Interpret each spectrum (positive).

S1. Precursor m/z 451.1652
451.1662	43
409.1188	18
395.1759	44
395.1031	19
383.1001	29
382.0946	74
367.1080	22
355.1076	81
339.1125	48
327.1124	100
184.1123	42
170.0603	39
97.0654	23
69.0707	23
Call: Low-mass fragments fit 97.0654 C6H9O+. RT 45.5 min.

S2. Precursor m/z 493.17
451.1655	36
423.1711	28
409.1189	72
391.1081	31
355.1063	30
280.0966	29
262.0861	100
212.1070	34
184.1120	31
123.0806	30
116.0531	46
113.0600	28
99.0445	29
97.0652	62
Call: Low-mass fragments fit 123.0806 C8H11O+, 113.0600 C6H9O2+, 99.0445 C5H7O2+, 97.0652 C6H9O+. RT 45.5 min.

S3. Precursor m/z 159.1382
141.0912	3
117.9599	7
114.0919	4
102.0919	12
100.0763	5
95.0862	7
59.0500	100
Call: Low-mass fragments fit 102.0919 C5H12NO+. RT 45.6 min.

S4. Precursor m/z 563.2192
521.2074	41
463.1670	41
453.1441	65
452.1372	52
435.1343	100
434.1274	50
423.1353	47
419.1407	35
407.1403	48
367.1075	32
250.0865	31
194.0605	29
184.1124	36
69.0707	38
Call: Unknown. RT 45.7 min.

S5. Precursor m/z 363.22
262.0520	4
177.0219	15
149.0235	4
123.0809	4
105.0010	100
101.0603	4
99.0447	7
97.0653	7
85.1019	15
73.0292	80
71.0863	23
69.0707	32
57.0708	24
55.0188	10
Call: Low-mass fragments fit 99.0447 C5H7O2+, 97.0653 C6H9O+. RT 45.7 min.

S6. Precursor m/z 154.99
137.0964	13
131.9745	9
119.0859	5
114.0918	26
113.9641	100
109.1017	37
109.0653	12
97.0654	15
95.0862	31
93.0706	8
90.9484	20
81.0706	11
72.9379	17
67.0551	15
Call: No annotation. RT 45.7 min.

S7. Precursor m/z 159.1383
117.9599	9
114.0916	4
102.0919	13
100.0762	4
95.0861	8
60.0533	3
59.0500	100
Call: Low-mass fragments fit 102.0919 C5H12NO+. RT 46.0 min.

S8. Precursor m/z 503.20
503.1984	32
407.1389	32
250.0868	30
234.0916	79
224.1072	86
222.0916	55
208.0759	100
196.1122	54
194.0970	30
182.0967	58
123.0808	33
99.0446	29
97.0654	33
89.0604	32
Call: Low-mass fragments fit 123.0808 C8H11O+, 99.0446 C5H7O2+, 97.0654 C6H9O+, 89.0604 C4H9O2+. Often a marker: 89.0604 (polyethylene glycol unit); isomers are possible. RT 46.1 min.

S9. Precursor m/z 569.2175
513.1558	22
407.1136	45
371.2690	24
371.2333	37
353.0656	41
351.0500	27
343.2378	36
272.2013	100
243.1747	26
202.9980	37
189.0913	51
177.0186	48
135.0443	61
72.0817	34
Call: Not annotated. RT 46.1 min.

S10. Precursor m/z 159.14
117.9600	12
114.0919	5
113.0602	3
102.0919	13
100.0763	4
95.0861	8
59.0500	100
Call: Unassigned. RT 46.3 min.

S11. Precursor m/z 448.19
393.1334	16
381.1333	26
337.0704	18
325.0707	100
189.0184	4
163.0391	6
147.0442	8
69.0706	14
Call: No annotation. RT 46.4 min.

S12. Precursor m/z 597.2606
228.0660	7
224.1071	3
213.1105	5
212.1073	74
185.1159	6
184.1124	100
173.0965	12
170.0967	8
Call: Low-mass fragments fit 170.0967 C12H12N+. RT 46.4 min.

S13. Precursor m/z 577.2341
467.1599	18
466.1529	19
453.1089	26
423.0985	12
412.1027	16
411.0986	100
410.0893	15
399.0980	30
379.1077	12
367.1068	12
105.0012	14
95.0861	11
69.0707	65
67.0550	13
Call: Low-mass fragments fit 95.0861 C7H11+. RT 46.5 min.

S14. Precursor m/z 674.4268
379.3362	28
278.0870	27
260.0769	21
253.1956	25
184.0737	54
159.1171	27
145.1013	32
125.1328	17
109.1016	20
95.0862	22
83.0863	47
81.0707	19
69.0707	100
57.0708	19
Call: Low-mass fragments fit 159.1171 C12H15+, 145.1013 C11H13+, 125.1328 C9H17+, 109.1016 C8H13+, 95.0862 C7H11+. RT 46.6 min.

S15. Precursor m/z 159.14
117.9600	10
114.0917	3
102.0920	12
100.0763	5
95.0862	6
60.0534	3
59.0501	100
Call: Unassigned. RT 46.7 min.

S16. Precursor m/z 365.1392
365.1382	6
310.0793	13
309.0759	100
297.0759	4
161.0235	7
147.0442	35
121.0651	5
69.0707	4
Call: Low-mass fragments fit 121.0651 C8H9O+. RT 47.0 min.

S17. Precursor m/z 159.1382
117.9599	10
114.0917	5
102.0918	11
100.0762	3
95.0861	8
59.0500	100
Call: Low-mass fragments fit 114.0917 C6H12NO+, 102.0918 C5H12NO+. RT 47.0 min.

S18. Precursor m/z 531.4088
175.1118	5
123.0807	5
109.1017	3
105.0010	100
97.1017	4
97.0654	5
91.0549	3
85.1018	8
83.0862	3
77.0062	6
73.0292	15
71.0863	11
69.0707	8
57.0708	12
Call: Low-mass fragments fit 123.0807 C8H11O+, 85.1018 C6H13+. RT 47.0 min.

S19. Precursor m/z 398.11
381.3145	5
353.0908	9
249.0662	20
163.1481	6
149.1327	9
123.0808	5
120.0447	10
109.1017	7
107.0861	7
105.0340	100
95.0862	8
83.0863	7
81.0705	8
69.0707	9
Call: Low-mass fragments fit 163.1481 C12H19+, 149.1327 C11H17+, 109.1017 C8H13+, 107.0861 C8H11+, 81.0705 C6H9+. RT 47.1 min.

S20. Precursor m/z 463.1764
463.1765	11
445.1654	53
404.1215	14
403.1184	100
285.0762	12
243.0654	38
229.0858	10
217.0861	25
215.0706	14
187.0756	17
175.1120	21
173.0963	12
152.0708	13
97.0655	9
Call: Low-mass fragments fit 152.0708 C8H10NO2+. RT 47.2 min.

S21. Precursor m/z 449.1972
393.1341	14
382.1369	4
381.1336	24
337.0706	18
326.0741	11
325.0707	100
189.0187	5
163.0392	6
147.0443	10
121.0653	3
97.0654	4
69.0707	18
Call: Unknown. RT 47.2 min.

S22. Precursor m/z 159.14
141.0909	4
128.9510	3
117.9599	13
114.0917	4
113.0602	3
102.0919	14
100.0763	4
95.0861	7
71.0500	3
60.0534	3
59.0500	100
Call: Unknown. RT 47.4 min.

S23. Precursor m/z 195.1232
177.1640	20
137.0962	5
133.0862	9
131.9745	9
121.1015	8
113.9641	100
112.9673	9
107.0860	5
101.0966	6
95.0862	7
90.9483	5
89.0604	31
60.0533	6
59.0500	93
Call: Low-mass fragments fit 133.0862 C6H13O3+, 101.0966 C6H13O+. RT 47.5 min.

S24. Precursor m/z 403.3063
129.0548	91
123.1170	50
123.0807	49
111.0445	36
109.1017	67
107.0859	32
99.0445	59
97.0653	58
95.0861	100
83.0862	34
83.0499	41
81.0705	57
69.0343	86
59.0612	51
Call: Low-mass fragments fit 129.0548 C6H9O3+, 109.1017 C8H13+, 99.0445 C5H7O2+, 97.0653 C6H9O+, 95.0861 C7H11+. RT 47.6 min.

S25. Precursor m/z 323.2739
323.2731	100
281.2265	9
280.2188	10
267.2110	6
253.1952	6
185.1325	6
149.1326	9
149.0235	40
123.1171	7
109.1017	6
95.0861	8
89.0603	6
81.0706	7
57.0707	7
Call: Low-mass fragments fit 149.1326 C11H17+, 123.1171 C9H15+, 109.1017 C8H13+, 95.0861 C7H11+, 89.0603 C4H9O2+. Often a marker: 89.0603 (polyethylene glycol unit); isomers are possible. RT 47.8 min.

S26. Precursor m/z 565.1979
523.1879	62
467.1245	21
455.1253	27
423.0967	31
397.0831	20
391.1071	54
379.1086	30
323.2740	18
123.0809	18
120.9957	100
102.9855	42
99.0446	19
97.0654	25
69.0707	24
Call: Low-mass fragments fit 123.0809 C8H11O+, 99.0446 C5H7O2+, 97.0654 C6H9O+. RT 47.9 min.

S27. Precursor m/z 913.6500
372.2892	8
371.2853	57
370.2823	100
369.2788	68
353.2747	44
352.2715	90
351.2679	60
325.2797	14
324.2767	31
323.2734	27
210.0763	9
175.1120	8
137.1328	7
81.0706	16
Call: Low-mass fragments fit 137.1328 C10H17+. RT 48.0 min.

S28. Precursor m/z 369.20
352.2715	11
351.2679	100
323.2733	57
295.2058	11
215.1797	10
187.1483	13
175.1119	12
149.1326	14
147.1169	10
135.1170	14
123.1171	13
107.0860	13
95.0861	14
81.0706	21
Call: Low-mass fragments fit 149.1326 C11H17+, 135.1170 C10H15+, 123.1171 C9H15+, 107.0860 C8H11+, 95.0861 C7H11+. RT 48.0 min.

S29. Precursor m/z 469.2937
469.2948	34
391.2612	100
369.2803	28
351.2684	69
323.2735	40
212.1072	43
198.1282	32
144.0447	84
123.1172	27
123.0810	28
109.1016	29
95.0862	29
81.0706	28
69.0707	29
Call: Low-mass fragments fit 123.1172 C9H15+, 123.0810 C8H11O+, 109.1016 C8H13+, 95.0862 C7H11+. RT 48.0 min.

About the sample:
Species: Aspergillus terreus
Mass spectrometer: Q Exactive
Project: FAC-MS A terreus
Accession: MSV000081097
